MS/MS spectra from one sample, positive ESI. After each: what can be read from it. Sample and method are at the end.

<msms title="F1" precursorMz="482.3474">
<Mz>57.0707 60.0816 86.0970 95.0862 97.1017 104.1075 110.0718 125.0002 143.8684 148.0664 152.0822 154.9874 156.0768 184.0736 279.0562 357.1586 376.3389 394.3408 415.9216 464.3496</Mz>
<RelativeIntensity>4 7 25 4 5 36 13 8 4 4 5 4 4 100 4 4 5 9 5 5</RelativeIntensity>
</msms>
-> Small ions: 152.0822 C7H10N3O+, 110.0718 C5H8N3+, 104.1075 C5H14NO+, 97.1017 C7H13+, 86.0970 C5H12N+, 60.0816 C3H10N+. No formula scored well. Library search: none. Eluted at 15.9 min.

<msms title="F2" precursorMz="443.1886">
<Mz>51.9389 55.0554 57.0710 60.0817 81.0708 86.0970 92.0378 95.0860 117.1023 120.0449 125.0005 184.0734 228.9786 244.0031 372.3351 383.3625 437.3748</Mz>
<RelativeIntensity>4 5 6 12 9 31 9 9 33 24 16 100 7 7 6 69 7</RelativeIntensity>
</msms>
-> Small ions: 117.1023 C5H13N2O+, 95.0860 C7H11+, 86.0970 C5H12N+. No formula scored well. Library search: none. Eluted at 16.0 min.

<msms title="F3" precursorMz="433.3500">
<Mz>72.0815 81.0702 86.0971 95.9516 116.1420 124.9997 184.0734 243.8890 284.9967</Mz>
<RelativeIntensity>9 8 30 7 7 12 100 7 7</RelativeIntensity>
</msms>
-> Small ions: 86.0971 C5H12N+, 81.0702 C6H9+, 72.0815 C4H10N+. No formula scored well. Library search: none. Eluted at 15.9 min.

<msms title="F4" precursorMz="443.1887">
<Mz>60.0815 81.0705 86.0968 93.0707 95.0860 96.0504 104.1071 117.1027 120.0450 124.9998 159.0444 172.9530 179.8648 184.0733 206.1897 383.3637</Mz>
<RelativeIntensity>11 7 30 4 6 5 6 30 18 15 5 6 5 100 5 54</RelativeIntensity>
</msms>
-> Small ions: 117.1027 C5H13N2O+, 104.1071 C5H14NO+, 95.0860 C7H11+, 86.0968 C5H12N+, 81.0705 C6H9+, 60.0815 C3H10N+. No formula scored well. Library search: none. Eluted at 16.0 min.

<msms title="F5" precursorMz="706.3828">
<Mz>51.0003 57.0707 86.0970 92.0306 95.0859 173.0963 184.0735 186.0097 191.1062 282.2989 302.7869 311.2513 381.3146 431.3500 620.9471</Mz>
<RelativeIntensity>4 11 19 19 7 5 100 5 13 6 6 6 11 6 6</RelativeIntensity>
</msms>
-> Small ions: 95.0859 C7H11+, 86.0970 C5H12N+. No formula scored well. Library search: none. Eluted at 15.8 min.

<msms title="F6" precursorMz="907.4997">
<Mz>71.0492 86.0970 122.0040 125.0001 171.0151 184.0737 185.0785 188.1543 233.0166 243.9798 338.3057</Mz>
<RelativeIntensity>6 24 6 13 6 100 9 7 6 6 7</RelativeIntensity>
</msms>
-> Small ions: 86.0970 C5H12N+, 71.0492 C4H7O+. No formula scored well. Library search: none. Eluted at 16.0 min.

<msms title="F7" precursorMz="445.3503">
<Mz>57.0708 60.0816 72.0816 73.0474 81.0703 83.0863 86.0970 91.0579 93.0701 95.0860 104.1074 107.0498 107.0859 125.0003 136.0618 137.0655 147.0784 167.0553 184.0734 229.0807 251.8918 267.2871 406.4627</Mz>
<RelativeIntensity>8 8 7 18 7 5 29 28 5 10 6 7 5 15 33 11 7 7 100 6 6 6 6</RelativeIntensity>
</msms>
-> Small ions: 136.0618 C5H6N5+, 107.0859 C8H11+, 107.0498 C7H7O+, 104.1074 C5H14NO+, 95.0860 C7H11+, 93.0701 C7H9+, 86.0970 C5H12N+, 83.0863 C6H11+, 81.0703 C6H9+, 72.0816 C4H10N+, 60.0816 C3H10N+. No formula scored well. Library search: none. Eluted at 16.0 min.

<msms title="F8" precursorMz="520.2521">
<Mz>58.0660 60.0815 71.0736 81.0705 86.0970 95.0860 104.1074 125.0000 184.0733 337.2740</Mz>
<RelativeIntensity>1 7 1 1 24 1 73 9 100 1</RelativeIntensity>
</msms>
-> Small ions: 104.1074 C5H14NO+, 86.0970 C5H12N+, 60.0815 C3H10N+. Tentative formulas, best first: C25H39NNaO9+ (97% of fragment height). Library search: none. Eluted at 15.8 min.

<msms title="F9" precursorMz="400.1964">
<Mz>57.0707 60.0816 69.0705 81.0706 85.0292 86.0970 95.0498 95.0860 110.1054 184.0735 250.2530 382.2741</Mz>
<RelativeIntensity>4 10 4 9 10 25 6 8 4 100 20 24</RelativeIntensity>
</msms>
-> Tentative formulas, best first: C19H30NO8+ (70% of fragment height). If C19H30NO8+: fragment formulas: 95.0860 C7H11+, 95.0498 C6H7O+, 85.0292 C4H5O2+, 81.0706 C6H9+, 57.0707 C4H9+. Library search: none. Eluted at 15.9 min.

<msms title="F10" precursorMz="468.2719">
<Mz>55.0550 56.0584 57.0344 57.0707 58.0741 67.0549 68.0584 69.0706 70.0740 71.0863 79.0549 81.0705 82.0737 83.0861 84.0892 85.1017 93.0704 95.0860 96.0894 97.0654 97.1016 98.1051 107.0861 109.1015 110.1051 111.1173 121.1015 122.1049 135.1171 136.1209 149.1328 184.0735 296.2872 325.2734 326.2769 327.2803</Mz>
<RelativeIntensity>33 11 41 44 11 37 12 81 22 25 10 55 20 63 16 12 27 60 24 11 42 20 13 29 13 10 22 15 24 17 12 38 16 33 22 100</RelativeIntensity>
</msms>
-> Best ion formula, uncertain: C21H43NO8P+. (p = 0.56). Eluted at 15.8 min.
Peak assignments: 55.0550 C4H7+; 57.0344 C3H5O+; 57.0707 C4H9+; 67.0549 C5H7+; 69.0706 C5H9+; 71.0863 C5H11+; 79.0549 C6H7+; 81.0705 C6H9+; 83.0861 C6H11+; 85.1017 C6H13+; 93.0704 C7H9+; 95.0860 C7H11+; 97.0654 C6H9O+; 97.1016 C7H13+; 107.0861 C8H11+; 109.1015 C8H13+; 111.1173 C8H15+; 121.1015 C9H13+; 135.1171 C10H15+; 149.1328 C11H17+; 325.2734 C20H37O3+

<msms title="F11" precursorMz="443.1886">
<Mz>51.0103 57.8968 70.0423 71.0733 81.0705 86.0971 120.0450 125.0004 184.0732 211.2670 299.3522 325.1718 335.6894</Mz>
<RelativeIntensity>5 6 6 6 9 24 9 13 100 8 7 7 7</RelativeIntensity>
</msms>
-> Small ions: 86.0971 C5H12N+, 81.0705 C6H9+. No formula scored well. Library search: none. Eluted at 15.9 min.

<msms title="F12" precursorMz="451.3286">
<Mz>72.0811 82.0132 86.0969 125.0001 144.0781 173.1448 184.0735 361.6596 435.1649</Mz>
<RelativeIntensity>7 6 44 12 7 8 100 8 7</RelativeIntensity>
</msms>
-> Small ions: 86.0969 C5H12N+, 72.0811 C4H10N+. No formula scored well. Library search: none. Eluted at 15.8 min.

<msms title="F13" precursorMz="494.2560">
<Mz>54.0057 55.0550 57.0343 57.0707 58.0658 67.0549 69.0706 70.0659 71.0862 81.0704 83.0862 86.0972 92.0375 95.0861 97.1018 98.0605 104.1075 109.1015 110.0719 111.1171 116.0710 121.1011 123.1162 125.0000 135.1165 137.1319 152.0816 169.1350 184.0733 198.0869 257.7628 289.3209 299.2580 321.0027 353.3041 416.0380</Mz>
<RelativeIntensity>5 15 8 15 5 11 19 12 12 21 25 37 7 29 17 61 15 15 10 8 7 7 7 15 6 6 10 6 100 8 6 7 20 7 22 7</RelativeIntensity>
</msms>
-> Small ions: 152.0816 C7H10N3O+, 121.1011 C9H13+, 116.0710 C5H10NO2+, 111.1171 C8H15+, 110.0719 C5H8N3+, 109.1015 C8H13+, 104.1075 C5H14NO+, 98.0605 C5H8NO+, 97.1018 C7H13+, 95.0861 C7H11+, 86.0972 C5H12N+, 83.0862 C6H11+, 81.0704 C6H9+, 71.0862 C5H11+, 70.0659 C4H8N+, 69.0706 C5H9+, 67.0549 C5H7+, 58.0658 C3H8N+, 55.0550 C4H7+. No formula scored well. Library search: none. Eluted at 16.0 min.

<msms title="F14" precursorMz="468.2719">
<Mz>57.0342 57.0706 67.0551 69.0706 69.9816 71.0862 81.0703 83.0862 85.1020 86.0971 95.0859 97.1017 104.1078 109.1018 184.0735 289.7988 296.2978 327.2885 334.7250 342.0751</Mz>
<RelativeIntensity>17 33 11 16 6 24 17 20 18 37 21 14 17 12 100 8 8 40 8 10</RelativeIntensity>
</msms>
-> Ion C21H43NO8P+, likely [M+H]+ of C21H42NO8P; structure open. Likely class: Glycerophospholipids. (p = 0.89). Eluted at 15.9 min.
Peak assignments: 57.0342 C3H5O+; 57.0706 C4H9+; 67.0551 C5H7+; 69.0706 C5H9+; 71.0862 C5H11+; 81.0703 C6H9+; 83.0862 C6H11+; 85.1020 C6H13+; 86.0971 C5H12N+; 95.0859 C7H11+; 97.1017 C7H13+; 104.1078 C5H14NO+; 109.1018 C8H13+

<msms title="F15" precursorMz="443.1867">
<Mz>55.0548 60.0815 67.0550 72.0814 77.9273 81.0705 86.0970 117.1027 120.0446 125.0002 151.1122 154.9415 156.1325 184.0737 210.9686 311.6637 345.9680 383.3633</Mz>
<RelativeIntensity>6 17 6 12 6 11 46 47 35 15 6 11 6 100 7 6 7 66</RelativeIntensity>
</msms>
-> Small ions: 151.1122 C10H15O+, 117.1027 C5H13N2O+, 86.0970 C5H12N+, 81.0705 C6H9+, 72.0814 C4H10N+, 67.0550 C5H7+, 60.0815 C3H10N+, 55.0548 C4H7+. No formula scored well. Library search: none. Eluted at 16.0 min.

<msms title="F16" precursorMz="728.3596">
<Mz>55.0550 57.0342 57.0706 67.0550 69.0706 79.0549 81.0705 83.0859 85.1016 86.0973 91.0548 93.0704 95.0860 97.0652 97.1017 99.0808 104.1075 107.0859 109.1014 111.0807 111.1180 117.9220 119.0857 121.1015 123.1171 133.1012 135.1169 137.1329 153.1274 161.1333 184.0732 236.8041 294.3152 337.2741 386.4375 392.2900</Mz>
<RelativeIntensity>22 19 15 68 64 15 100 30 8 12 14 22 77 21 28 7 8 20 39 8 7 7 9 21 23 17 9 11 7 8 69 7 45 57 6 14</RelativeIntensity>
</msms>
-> Small ions: 161.1333 C12H17+, 137.1329 C10H17+, 135.1169 C10H15+, 133.1012 C10H13+, 123.1171 C9H15+, 121.1015 C9H13+, 119.0857 C9H11+, 111.0807 C7H11O+, 109.1014 C8H13+, 107.0859 C8H11+, 104.1075 C5H14NO+, 99.0808 C6H11O+, 97.1017 C7H13+, 97.0652 C6H9O+, 95.0860 C7H11+, 93.0704 C7H9+, 91.0548 C7H7+, 86.0973 C5H12N+, 85.1016 C6H13+, 83.0859 C6H11+, 81.0705 C6H9+, 79.0549 C6H7+, 69.0706 C5H9+, 67.0550 C5H7+, 57.0706 C4H9+, 57.0342 C3H5O+. Tentative formulas, best first: C46H50NO7+ (96% of fragment height); C34H54N3O14+ (96% of fragment height). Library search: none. Eluted at 15.8 min.

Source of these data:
Organism or sample type: Caenorhabditis elegans
MS platform: Q Exactive HF
Preparation in this study: Methanol extraction of lyophilized worm pellets or spent medium; Vanquish UHPLC, Hypersil GOLD C18, water-acetonitrile with 0.1% formic acid; Q Exactive HF, positive mode, MS2 acquisition.
Method: MS2 acquisition: prm
Genotype: wild type (N2)
Material: worm body (endo-metabolome)
Project: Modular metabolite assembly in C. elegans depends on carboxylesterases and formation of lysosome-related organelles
Tags: metabolomics, C. elegans, carboxylesterase, biosynthesis, Lysosome related organelles, Gut granules
